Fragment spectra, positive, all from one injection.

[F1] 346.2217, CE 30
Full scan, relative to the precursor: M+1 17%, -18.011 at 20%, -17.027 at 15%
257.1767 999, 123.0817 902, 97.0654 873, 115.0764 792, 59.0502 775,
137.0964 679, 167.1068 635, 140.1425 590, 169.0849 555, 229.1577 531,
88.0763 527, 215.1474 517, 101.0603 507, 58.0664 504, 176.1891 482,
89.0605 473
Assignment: Best ion formula, uncertain: C17H32NO6+. A better scan would help confirm this. (p = 0.78). Elutes at 651 s.
Assigned peaks: 167.1068 = C10H15O2+; 137.0964 = C9H13O+; 123.0817 = C8H11O+; 115.0764 = C6H11O2+; 101.0603 = C5H9O2+; 97.0654 = C6H9O+; 89.0605 = C4H9O2+; 88.0763 = C4H10NO+; 59.0502 = C3H7O+

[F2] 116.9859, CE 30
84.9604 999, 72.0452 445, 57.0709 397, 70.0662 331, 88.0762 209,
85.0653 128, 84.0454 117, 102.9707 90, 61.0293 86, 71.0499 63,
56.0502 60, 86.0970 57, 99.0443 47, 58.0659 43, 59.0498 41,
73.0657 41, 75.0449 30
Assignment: Neutral losses: CH4O to 84.9604. Elutes at 652 s.

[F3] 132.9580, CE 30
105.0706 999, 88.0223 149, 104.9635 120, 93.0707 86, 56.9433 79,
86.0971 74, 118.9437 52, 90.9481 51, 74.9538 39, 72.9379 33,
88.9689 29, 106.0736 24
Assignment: No confident match or formula. The spectrum may be mixed. Elutes at 652 s.

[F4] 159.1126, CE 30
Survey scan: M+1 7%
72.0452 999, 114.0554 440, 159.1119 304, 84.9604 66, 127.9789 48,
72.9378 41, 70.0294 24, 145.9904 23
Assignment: [M+H]+ of C7H14N2O2; best candidate, uncertain: N,N-dimethylmorpholine-4-carboxamide, CN(C)C(=O)N1CCOCC1. (p = 0.55). Elutes at 652 s.
Assigned peaks: 159.1119 = C7H15N2O2+ precursor; 114.0554 = C5H8NO2+ (loss of C2H7N); 72.0452 = C3H6NO+ (loss of C4H9NO)
Candidates for C7H14N2O2 [M+H]+, with the chance of each: N,N-dimethylmorpholine-4-carboxamide, CN(C)C(=O)N1CCOCC1: 55%; not listed: 45%

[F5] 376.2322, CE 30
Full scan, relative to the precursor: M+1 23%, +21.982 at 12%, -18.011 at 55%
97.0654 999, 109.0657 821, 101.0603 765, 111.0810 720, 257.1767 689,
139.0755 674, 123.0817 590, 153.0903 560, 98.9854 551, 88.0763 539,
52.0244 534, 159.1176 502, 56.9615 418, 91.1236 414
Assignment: Best ion formula, uncertain: C18H34NO7+. A better scan would help confirm this. (p = 0.89). Elutes at 652 s.
Assigned peaks: 159.1176 = C12H15+; 139.0755 = C8H11O2+; 123.0817 = C8H11O+; 111.0810 = C7H11O+; 109.0657 = C7H9O+; 101.0603 = C5H9O2+; 97.0654 = C6H9O+

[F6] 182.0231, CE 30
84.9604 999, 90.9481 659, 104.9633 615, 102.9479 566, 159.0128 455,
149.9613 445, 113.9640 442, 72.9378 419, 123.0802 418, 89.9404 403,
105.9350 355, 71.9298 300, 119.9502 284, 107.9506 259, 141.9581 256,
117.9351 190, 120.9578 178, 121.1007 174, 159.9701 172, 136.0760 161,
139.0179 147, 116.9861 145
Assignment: Likely inorganic or metal-containing ion. (p = 0.80). Elutes at 652 s.

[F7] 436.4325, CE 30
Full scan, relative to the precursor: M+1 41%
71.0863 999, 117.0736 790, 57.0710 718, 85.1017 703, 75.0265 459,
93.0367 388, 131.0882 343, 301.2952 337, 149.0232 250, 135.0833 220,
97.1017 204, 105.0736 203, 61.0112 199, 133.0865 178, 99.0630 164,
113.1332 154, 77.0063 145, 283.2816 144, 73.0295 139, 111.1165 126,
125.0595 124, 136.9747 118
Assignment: Small ions: 133.0865 C6H13O3+, 113.1332 C8H17+, 97.1017 C7H13+, 85.1017 C6H13+, 71.0863 C5H11+. Commonly read as 133.0865 (polyethylene glycol unit), though other structures fit. Elutes at 652 s.

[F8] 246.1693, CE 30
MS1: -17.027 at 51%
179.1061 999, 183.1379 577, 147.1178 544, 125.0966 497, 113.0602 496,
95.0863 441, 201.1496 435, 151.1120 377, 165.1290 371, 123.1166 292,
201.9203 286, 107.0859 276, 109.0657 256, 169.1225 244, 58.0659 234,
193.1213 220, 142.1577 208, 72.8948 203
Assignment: Ion formula C12H24NO4+; adduct and structure open. (p = 0.93). Elutes at 652 s.
Assigned peaks: 201.1496 = C11H21O3+ (loss of CH3NO); 183.1379 = C11H19O2+ (loss of CH5NO2); 169.1225 = C10H17O2+ (loss of C2H7NO2); 151.1120 = C10H15O+ (loss of C2H9NO3); 147.1178 = C11H15+ (loss of CH9NO4); 125.0966 = C8H13O+; 123.1166 = C9H15+; 113.0602 = C6H9O2+; 109.0657 = C7H9O+; 107.0859 = C8H11+; 95.0863 = C7H11+

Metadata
Source: Homo sapiens
MS platform: Agilent 6545 QTOF
Genotype: control (empty vector)
Extract: 80% methanol
Material: breast cancer cells
Strain: MDA-MB-231
Sample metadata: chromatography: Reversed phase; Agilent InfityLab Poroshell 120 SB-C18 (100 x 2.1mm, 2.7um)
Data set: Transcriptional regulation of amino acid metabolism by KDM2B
